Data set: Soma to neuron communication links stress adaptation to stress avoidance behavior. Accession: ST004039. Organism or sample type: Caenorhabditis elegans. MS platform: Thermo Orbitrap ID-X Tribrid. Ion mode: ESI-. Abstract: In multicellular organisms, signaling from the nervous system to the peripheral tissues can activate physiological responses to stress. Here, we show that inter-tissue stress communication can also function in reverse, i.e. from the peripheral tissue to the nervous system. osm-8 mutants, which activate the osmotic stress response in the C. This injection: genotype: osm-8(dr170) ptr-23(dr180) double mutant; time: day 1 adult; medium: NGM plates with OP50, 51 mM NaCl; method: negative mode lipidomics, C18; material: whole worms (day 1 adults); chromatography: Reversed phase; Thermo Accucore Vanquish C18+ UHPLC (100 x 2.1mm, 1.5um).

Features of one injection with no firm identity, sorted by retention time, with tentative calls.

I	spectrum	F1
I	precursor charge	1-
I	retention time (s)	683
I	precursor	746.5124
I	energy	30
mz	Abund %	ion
90.0103	33
254.8690	41
301.2179	100	C20H29O2-
573.1923	40
671.2889	39
-> Ion C43H73NO7P-, likely [M-H]- of C43H74NO7P; structure open. Confidence 0.72.

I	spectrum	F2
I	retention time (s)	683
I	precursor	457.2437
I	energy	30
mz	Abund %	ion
59.0140	100	C2H3O2-
87.0089	26	C3H3O3-
100.8543	26
235.7674	29
-> Tentative composition C23H37O9-. A better scan would help confirm this. Confidence 0.73. The spectrum may be mixed.

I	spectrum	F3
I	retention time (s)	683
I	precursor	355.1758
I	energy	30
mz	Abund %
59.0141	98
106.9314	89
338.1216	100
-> Tentative composition C18H27O7-. A better scan would help confirm this. The spectrum may be mixed.
